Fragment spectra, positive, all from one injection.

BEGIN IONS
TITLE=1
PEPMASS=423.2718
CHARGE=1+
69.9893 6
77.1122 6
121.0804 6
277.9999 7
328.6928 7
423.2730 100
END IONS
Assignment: Ion formula probably C22H40NaO6+. A better scan would help confirm this. Elutes at 5.4 min.

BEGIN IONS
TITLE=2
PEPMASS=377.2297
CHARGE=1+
57.0704 5 C4H9+
149.0598 5 C9H9O2+
176.8969 5
259.7191 4
377.2294 100 C20H34NaO5+ (precursor)
END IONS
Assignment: Ion formula probably C20H34NaO5+. Elutes at 5.4 min.
Structure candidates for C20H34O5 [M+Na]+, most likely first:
- 23% CC(C)C(CC=C1CC(CO)(COC(=O)C(C)(C)C)OC1=O)C(C)C
- 77% other

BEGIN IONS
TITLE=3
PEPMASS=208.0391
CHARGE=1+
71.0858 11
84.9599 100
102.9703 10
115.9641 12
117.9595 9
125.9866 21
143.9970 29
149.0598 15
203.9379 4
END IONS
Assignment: Likely inorganic or metal-containing ion. Elutes at 5.4 min.

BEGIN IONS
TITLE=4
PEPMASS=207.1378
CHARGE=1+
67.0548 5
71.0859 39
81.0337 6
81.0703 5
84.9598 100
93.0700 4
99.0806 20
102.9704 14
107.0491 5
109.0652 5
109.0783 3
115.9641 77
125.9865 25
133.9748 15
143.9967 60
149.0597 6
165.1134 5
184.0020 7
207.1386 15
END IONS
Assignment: Ion formula probably C13H19O2+. A better scan would help confirm this. Much of the strong signal is not assigned to this ion. Elutes at 5.4 min.

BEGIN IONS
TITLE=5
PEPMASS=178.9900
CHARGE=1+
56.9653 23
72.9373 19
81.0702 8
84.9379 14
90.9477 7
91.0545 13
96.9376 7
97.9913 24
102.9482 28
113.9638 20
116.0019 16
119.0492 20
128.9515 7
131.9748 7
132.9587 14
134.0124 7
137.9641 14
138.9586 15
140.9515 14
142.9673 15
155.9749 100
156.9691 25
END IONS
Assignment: Likely inorganic or metal-containing ion. Elutes at 5.5 min.

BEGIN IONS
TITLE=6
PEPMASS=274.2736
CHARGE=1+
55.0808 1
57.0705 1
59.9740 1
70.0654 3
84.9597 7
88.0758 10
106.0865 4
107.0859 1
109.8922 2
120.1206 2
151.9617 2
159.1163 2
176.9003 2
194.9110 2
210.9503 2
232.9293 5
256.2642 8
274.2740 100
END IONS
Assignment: Ion formula C16H36NO2+; adduct and structure open. Elutes at 5.5 min.

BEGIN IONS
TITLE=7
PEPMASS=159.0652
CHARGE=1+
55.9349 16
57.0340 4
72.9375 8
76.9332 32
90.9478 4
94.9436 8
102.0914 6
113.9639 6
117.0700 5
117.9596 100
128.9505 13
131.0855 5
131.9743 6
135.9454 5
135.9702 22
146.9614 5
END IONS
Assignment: C7H11O4+; most likely C7H10O4 as [M+H]+. No structure assigned. Much of the strong signal is not assigned to this ion. Elutes at 5.5 min.

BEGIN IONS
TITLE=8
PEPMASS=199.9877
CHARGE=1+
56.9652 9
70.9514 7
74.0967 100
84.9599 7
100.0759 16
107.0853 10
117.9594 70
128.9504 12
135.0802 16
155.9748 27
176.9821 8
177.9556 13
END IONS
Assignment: Likely inorganic or metal-containing ion. A better scan would help confirm this. Elutes at 5.5 min.

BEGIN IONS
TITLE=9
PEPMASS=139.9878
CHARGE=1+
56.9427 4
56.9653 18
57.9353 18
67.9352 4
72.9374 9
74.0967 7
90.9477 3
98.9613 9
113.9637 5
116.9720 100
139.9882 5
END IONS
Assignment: Likely inorganic or metal-containing ion. Elutes at 5.5 min.

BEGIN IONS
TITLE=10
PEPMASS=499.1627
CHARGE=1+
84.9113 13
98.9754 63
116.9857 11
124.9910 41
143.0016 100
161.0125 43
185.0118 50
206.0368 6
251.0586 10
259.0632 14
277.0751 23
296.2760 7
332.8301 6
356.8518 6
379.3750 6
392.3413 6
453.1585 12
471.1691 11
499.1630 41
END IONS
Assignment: Precursor loses CO to 471.1691, CH2O2 to 453.1585. Elutes at 5.6 min.

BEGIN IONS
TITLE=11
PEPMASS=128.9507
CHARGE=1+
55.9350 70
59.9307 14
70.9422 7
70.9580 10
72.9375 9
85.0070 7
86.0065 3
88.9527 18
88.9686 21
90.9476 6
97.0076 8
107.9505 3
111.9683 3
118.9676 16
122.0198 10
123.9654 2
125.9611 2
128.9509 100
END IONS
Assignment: Likely inorganic or metal-containing ion. Elutes at 5.6 min.

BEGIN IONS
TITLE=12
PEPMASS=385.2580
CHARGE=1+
67.0544 7 C5H7+
71.0332 4
71.0859 47 C5H11+
79.0545 5 C6H7+
81.0701 7 C6H9+
93.0696 6 C7H9+
95.0856 5 C7H11+
97.1012 9 C7H13+
99.0803 34 C6H11O+
109.1018 7 C8H13+
125.0960 7 C8H13O+
177.8219 5
200.7614 5
232.9276 8
238.1556 5
247.3116 5
293.2112 100 C18H29O3+ loss of C3H8O3
294.2137 8
367.2482 21 C21H35O5+ loss of H2O
END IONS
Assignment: Tentatively the lipid MG 18:3;O2 (C21H36O6, [M+H]+). Elutes at 5.6 min.

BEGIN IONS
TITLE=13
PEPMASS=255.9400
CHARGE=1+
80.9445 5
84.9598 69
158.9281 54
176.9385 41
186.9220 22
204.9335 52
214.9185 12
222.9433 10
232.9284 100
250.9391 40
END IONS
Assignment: Likely inorganic or metal-containing ion. Elutes at 5.7 min.

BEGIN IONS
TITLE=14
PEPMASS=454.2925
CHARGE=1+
71.0495 4 C4H7O+
95.0856 4
98.9842 10 H4O4P+
155.0106 29 C3H8O5P+
282.2791 100 C18H36NO+
283.2805 9
300.2899 5 C18H38NO2+
393.2399 24 C19H38O6P+ loss of C2H7NO
454.2952 4 C21H45NO7P+ (precursor)
END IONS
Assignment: Probably LPE 16:0, C21H44NO7P, as [M+H]+. Elutes at 5.7 min.

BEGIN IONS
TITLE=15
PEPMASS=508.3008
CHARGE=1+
176.9923 16 C3H7NaO5P+
179.8664 3
184.0727 3
195.0032 100 C3H9NaO6P+
238.0447 15 C5H14NNaO6P+
264.3049 3
367.3188 4
385.2928 5 C20H42NaO5+
433.2323 14 C19H39NaO7P+ loss of C3H9NO
465.2574 14 C20H43NaO8P+ loss of C2H5N
508.3009 7 C22H48NNaO8P+ (precursor)
END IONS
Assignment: C22H48NNaO8P+; most likely C22H48NO8P as [M+Na]+. No structure assigned. Elutes at 5.7 min.

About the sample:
Organism or sample type: Mus musculus
MS platform: Q Exactive
Preparation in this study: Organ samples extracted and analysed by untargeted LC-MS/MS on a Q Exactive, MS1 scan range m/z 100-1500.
Sex: female
Material: heart
Dataset: ABX 3D Mouse Plates 22-28
MassIVE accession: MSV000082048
